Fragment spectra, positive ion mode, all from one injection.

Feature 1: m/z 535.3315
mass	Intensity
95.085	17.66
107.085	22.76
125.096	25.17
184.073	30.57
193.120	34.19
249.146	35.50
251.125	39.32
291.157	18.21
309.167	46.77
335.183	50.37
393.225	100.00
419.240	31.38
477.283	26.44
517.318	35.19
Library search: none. No formula scored well. Fragments with one fitting formula: 107.085 C8H11+, 95.085 C7H11+. Retention 4.8 min.

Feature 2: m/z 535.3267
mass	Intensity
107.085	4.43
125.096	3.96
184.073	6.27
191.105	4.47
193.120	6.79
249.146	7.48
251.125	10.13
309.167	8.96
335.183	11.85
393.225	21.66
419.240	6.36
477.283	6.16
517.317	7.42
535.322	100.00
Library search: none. No formula scored well. Precursor loses H2O to 517.317. Fragments with one fitting formula: 107.085 C8H11+. Retention 4.8 min.

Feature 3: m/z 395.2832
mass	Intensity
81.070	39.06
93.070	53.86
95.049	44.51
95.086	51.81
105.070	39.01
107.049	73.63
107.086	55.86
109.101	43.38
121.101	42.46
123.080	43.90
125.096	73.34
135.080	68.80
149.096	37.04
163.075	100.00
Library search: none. Ranked ion formulas (unconfirmed): C20H43O5S+ (score 0.10, explains 100%). Fragments with one fitting formula: 149.096 C10H13O+, 109.101 C8H13+, 107.086 C8H11+, 107.049 C7H7O+, 105.070 C8H9+, 95.086 C7H11+, 95.049 C6H7O+, 93.070 C7H9+, 81.070 C6H9+. Retention 4.8 min.

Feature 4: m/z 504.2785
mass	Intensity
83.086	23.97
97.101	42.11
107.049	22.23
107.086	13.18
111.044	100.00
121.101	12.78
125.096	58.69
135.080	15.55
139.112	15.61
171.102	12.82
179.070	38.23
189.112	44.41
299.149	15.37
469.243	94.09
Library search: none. No formula scored well. Fragments with one fitting formula: 171.102 C9H15O3+, 139.112 C9H15O+, 111.044 C6H7O2+, 107.086 C8H11+, 107.049 C7H7O+, 97.101 C7H13+, 83.086 C6H11+. Retention 4.8 min.

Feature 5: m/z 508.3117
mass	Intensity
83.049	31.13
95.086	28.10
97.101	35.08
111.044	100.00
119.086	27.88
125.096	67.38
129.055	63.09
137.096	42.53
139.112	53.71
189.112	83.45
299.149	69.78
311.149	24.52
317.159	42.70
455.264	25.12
Likely formula C24H42O10 ([M+NH4]+, ion C24H46NO10+). A better scan would help confirm this. Estimated probability 0.80. Retention 4.9 min.
Annotated peaks: 455.264 C24H39O8+; 317.159 C15H25O7+; 189.112 C9H17O4+; 139.112 C9H15O+; 137.096 C9H13O+; 129.055 C6H9O3+; 119.086 C9H11+; 111.044 C6H7O2+; 97.101 C7H13+; 95.086 C7H11+; 83.049 C5H7O+

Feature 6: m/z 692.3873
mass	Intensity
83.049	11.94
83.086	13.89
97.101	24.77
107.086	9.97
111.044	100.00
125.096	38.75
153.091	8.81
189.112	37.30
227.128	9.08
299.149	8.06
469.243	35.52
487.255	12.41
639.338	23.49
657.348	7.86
Best ion formula, uncertain: C33H58NO14+. Estimated probability 0.63. Retention 4.9 min.
Annotated peaks: 657.348 C33H53O13+; 639.338 C33H51O12+; 487.255 C24H39O10+; 469.243 C24H37O9+; 299.149 C15H23O6+; 227.128 C12H19O4+; 189.112 C9H17O4+; 153.091 C9H13O2+; 111.044 C6H7O2+; 107.086 C8H11+; 97.101 C7H13+; 83.086 C6H11+; 83.049 C5H7O+

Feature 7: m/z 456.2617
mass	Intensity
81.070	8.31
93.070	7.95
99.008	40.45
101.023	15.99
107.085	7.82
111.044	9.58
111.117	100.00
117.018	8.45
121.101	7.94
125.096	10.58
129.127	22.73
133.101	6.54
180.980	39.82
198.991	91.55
Best ion formula, uncertain: C20H42NO8S+. Estimated probability 0.79. Retention 4.9 min.
Annotated peaks: 198.991 C4H7O7S+; 180.980 C4H5O6S+; 133.101 C10H13+; 129.127 C8H17O+; 117.018 C4H5O4+; 111.117 C8H15+; 111.044 C6H7O2+; 107.085 C8H11+; 101.023 C4H5O3+; 99.008 C4H3O3+; 93.070 C7H9+; 81.070 C6H9+

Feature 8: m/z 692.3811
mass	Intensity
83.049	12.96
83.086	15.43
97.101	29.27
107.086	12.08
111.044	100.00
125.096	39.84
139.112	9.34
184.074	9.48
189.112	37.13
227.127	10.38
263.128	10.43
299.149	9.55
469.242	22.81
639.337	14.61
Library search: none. No formula scored well. Fragments with one fitting formula: 139.112 C9H15O+, 111.044 C6H7O2+, 107.086 C8H11+, 97.101 C7H13+, 83.086 C6H11+, 83.049 C5H7O+. Retention 4.9 min.

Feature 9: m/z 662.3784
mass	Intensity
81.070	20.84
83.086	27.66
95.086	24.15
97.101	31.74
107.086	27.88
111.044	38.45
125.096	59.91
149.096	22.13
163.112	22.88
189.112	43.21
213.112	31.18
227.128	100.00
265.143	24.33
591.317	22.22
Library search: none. No formula scored well. Fragments with one fitting formula: 163.112 C11H15O+, 149.096 C10H13O+, 111.044 C6H7O2+, 107.086 C8H11+, 97.101 C7H13+, 95.086 C7H11+, 83.086 C6H11+, 81.070 C6H9+. Retention 4.9 min.

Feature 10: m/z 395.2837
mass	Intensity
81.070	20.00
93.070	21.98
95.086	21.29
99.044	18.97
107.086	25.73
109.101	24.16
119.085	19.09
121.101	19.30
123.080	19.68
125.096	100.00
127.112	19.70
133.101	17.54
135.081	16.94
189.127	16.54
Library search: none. Ranked ion formulas (unconfirmed): C20H43O5S+ (score 0.14, explains 96%). Fragments with one fitting formula: 133.101 C10H13+, 127.112 C8H15O+, 119.085 C9H11+, 109.101 C8H13+, 107.086 C8H11+, 99.044 C5H7O2+, 95.086 C7H11+, 93.070 C7H9+, 81.070 C6H9+. Retention 4.9 min.

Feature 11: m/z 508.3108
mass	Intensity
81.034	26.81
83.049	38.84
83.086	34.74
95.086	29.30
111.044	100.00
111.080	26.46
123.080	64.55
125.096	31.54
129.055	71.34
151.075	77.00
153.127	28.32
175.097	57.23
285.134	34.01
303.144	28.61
Likely formula C24H42O10 ([M+NH4]+, ion C24H46NO10+). A better scan would help confirm this. Estimated probability 0.80. Retention 5.0 min.
Annotated peaks: 303.144 C14H23O7+; 175.097 C8H15O4+; 153.127 C10H17O+; 151.075 C9H11O2+; 129.055 C6H9O3+; 111.080 C7H11O+; 111.044 C6H7O2+; 95.086 C7H11+; 83.086 C6H11+; 83.049 C5H7O+; 81.034 C5H5O+

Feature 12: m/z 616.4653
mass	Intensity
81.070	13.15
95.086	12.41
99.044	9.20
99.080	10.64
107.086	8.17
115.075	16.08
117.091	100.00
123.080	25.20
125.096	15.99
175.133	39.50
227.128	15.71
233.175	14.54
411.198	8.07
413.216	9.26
Tentatively PPG (10), CC(O)COC(C)COC(C)COC(C)COC(C)COC(C)COC(C)COC(C)COC(C)COC(C)CO (C30H62O11, [M+NH4]+). Estimated probability 0.68. Retention 5.0 min.
Ranked candidates for C30H62O11 [M+NH4]+: 0.68 PPG (10), CC(O)COC(C)COC(C)COC(C)COC(C)COC(C)COC(C)COC(C)COC(C)COC(C)CO; 0.07 CC(O)COC(C)COC(C)COC(C)COC(C)COCC(C)OCC(C)OCC(C)OCC(C)OCC(C)O; 0.25 something else
Annotated peaks: 233.175 C12H25O4+; 227.128 C12H19O4+; 175.133 C9H19O3+; 117.091 C6H13O2+; 115.075 C6H11O2+; 107.086 C8H11+; 99.080 C6H11O+; 99.044 C5H7O2+; 95.086 C7H11+; 81.070 C6H9+

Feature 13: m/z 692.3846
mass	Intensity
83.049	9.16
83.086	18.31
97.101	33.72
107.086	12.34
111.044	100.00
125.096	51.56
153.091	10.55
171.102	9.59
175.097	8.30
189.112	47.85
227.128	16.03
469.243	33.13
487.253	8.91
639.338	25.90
Best ion formula, uncertain: C33H58NO14+. Estimated probability 0.63. Retention 5.0 min.
Annotated peaks: 639.338 C33H51O12+; 487.253 C24H39O10+; 469.243 C24H37O9+; 227.128 C12H19O4+; 189.112 C9H17O4+; 175.097 C8H15O4+; 171.102 C9H15O3+; 153.091 C9H13O2+; 111.044 C6H7O2+; 107.086 C8H11+; 97.101 C7H13+; 83.086 C6H11+; 83.049 C5H7O+

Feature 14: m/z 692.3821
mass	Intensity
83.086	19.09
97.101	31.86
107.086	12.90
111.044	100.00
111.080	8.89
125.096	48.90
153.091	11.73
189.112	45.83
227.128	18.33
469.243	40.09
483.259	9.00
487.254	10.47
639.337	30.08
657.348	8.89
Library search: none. No formula scored well. Fragments with one fitting formula: 111.080 C7H11O+, 111.044 C6H7O2+, 107.086 C8H11+, 97.101 C7H13+, 83.086 C6H11+. Retention 5.0 min.

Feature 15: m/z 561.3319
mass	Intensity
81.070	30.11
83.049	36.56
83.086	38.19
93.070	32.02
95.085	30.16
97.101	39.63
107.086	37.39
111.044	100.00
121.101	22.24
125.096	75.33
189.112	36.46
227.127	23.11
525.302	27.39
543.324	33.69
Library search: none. No formula scored well. Fragments with one fitting formula: 111.044 C6H7O2+, 107.086 C8H11+, 97.101 C7H13+, 95.085 C7H11+, 93.070 C7H9+, 83.086 C6H11+, 83.049 C5H7O+, 81.070 C6H9+. Retention 5.0 min.

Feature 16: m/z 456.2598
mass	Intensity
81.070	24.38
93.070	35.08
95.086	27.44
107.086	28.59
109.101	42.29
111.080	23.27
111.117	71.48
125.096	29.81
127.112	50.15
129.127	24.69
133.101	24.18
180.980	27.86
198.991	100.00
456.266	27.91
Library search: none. No formula scored well. Fragments with one fitting formula: 133.101 C10H13+, 129.127 C8H17O+, 127.112 C8H15O+, 111.117 C8H15+, 111.080 C7H11O+, 109.101 C8H13+, 107.086 C8H11+, 95.086 C7H11+, 93.070 C7H9+, 81.070 C6H9+. Retention 5.0 min.

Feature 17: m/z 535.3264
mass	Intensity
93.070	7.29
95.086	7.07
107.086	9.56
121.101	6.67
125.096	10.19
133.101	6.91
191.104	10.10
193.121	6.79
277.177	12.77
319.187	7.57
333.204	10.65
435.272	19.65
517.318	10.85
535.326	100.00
Best ion formula, uncertain: C30H47O8+. A better scan would help confirm this. Estimated probability 0.88. Retention 5.0 min.
Ranked candidates for C30H46O8 [M+H]+: 0.11 Cucurbitacin H, CC1(C)C(=O)C(O)CC2C1=CCC1C2(C)C(=O)CC2(C)C(C(C)(O)C(=O)CC(O)C(C)(C)O)C(O)CC12C; 0.09 CC(C)(O)C(O)CC(=O)C(C)(O)C1C(O)CC2(C)C3CC=C4C(CC(=O)C(O)C4(C)C)C3(C)C(=O)CC12C; 0.03 C=C1CC(O)C(CCC2CCC3(OC2)OC2(O)CCC3(C)OC2(C)C)C(C)(C)C1CC=C1C(=O)COC1O; 0.77 something else
Annotated peaks: 535.326 C30H47O8+ (precursor); 133.101 C10H13+; 107.086 C8H11+; 95.086 C7H11+; 93.070 C7H9+

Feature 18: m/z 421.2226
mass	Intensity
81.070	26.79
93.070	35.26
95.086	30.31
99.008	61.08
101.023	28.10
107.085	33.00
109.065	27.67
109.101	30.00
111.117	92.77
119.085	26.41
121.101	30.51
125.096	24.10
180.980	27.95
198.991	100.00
Ion formula C18H38NaO7S+; adduct and structure open. Likely class: Organic sulfuric acids and derivatives. This ion alone may not settle the call. Estimated probability 0.94. Retention 5.0 min.
Annotated peaks: 119.085 C9H11+; 111.117 C8H15+; 109.101 C8H13+; 109.065 C7H9O+; 107.085 C8H11+; 101.023 C4H5O3+; 99.008 C4H3O3+; 95.086 C7H11+; 93.070 C7H9+; 81.070 C6H9+

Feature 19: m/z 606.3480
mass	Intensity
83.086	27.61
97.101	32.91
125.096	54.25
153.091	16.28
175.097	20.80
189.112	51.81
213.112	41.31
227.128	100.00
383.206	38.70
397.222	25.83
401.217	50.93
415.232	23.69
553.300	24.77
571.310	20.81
Best ion formula, uncertain: C29H52NO12+. Retention 5.0 min.
Annotated peaks: 571.310 C29H47O11+; 553.300 C29H45O10+; 415.232 C21H35O8+; 401.217 C20H33O8+; 397.222 C21H33O7+; 383.206 C20H31O7+; 227.128 C12H19O4+; 213.112 C11H17O4+; 189.112 C9H17O4+; 175.097 C8H15O4+; 153.091 C9H13O2+; 97.101 C7H13+; 83.086 C6H11+

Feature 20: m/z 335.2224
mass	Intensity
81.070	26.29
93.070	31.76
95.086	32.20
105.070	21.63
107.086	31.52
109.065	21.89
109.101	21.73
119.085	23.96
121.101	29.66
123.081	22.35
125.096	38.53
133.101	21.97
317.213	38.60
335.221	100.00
Ion formula C20H31O4+; adduct and structure open. Estimated probability 1.00. Retention 5.1 min.
Annotated peaks: 335.221 C20H31O4+ (precursor); 133.101 C10H13+; 119.085 C9H11+; 109.101 C8H13+; 109.065 C7H9O+; 107.086 C8H11+; 105.070 C8H9+; 95.086 C7H11+; 93.070 C7H9+; 81.070 C6H9+

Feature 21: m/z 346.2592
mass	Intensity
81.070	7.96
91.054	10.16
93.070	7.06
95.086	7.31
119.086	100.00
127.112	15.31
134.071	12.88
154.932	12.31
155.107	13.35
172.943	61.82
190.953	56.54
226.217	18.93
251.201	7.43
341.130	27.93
Likely formula C18H32O5 ([M+NH4]+, ion C18H36NO5+). Retention 5.1 min.

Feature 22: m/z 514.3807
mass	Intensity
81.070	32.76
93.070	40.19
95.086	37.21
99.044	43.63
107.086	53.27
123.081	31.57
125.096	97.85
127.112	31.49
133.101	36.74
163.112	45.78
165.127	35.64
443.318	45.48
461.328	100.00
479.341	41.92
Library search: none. No formula scored well. Fragments with one fitting formula: 165.127 C11H17O+, 163.112 C11H15O+, 133.101 C10H13+, 127.112 C8H15O+, 107.086 C8H11+, 99.044 C5H7O2+, 95.086 C7H11+, 93.070 C7H9+, 81.070 C6H9+. Retention 5.1 min.

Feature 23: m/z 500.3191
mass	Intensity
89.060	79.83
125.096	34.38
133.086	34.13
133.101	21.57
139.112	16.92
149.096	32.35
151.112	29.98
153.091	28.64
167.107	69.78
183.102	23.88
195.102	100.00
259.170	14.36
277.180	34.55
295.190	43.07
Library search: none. No formula scored well. Fragments with one fitting formula: 167.107 C10H15O2+, 153.091 C9H13O2+, 151.112 C10H15O+, 149.096 C10H13O+, 139.112 C9H15O+, 133.101 C10H13+, 133.086 C6H13O3+, 89.060 C4H9O2+. Often a marker: 133.086 (polyethylene glycol unit), 89.060 (polyethylene glycol unit); isomers are possible. Retention 5.2 min.

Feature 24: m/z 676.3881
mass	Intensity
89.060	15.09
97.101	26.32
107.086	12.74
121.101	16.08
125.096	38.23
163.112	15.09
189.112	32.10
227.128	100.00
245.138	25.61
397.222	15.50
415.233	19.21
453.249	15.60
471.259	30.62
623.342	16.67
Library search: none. No formula scored well. Fragments with one fitting formula: 163.112 C11H15O+, 107.086 C8H11+, 97.101 C7H13+, 89.060 C4H9O2+. Often a marker: 89.060 (polyethylene glycol unit); isomers are possible. Retention 5.2 min.

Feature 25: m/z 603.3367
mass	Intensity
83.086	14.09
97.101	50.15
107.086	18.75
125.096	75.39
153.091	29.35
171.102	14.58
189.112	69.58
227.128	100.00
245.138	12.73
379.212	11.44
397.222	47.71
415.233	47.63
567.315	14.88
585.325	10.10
Best ion formula, uncertain: C30H51O12+. Retention 5.2 min.
Annotated peaks: 567.315 C30H47O10+; 415.233 C21H35O8+; 397.222 C21H33O7+; 379.212 C21H31O6+; 245.138 C12H21O5+; 227.128 C12H19O4+; 189.112 C9H17O4+; 171.102 C9H15O3+; 153.091 C9H13O2+; 107.086 C8H11+; 97.101 C7H13+; 83.086 C6H11+

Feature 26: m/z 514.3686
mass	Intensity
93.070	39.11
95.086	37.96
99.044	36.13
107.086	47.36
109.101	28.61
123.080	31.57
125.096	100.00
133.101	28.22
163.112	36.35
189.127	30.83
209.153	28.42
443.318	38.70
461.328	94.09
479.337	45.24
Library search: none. Ranked ion formulas (unconfirmed): C35H48NO2+ (score 0.78, explains 94%). If C35H48NO2+: main product ions: 209.153 C13H21O2+, 189.127 C13H17O+, 163.112 C11H15O+, 133.101 C10H13+, 109.101 C8H13+, 107.086 C8H11+, 99.044 C5H7O2+, 95.086 C7H11+, 93.070 C7H9+. Retention 5.2 min.

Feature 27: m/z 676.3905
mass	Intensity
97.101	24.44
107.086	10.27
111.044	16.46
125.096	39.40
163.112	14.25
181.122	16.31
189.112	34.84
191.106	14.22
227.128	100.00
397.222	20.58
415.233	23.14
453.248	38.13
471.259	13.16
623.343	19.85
Best ion formula, uncertain: C33H58NO13+. This ion alone may not settle the call. Estimated probability 0.77. Retention 5.3 min.
Annotated peaks: 623.343 C33H51O11+; 471.259 C24H39O9+; 453.248 C24H37O8+; 415.233 C21H35O8+; 397.222 C21H33O7+; 227.128 C12H19O4+; 191.106 C12H15O2+; 189.112 C9H17O4+; 181.122 C11H17O2+; 163.112 C11H15O+; 111.044 C6H7O2+; 107.086 C8H11+; 97.101 C7H13+

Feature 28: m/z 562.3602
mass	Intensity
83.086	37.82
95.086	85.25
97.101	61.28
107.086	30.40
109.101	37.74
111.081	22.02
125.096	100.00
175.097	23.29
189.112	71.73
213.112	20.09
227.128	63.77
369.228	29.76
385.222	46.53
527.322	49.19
Best ion formula, uncertain: C28H52NO10+. Retention 5.3 min.
Annotated peaks: 527.322 C28H47O9+; 385.222 C20H33O7+; 369.228 C20H33O6+; 227.128 C12H19O4+; 213.112 C11H17O4+; 189.112 C9H17O4+; 175.097 C8H15O4+; 111.081 C7H11O+; 109.101 C8H13+; 107.086 C8H11+; 97.101 C7H13+; 95.086 C7H11+; 83.086 C6H11+

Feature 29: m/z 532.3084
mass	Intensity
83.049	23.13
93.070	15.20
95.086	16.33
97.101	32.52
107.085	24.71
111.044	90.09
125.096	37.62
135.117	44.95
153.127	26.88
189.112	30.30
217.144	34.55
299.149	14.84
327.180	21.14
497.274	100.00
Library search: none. No formula scored well. Fragments with one fitting formula: 153.127 C10H17O+, 135.117 C10H15+, 111.044 C6H7O2+, 107.085 C8H11+, 97.101 C7H13+, 95.086 C7H11+, 93.070 C7H9+, 83.049 C5H7O+. Retention 5.3 min.

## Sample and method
Study organism: Homo sapiens
Mass spectrometer: Q Exactive
Setting: house
Extract: ethanol
Material: surface swab
Project: Homechem LCMS data
MassIVE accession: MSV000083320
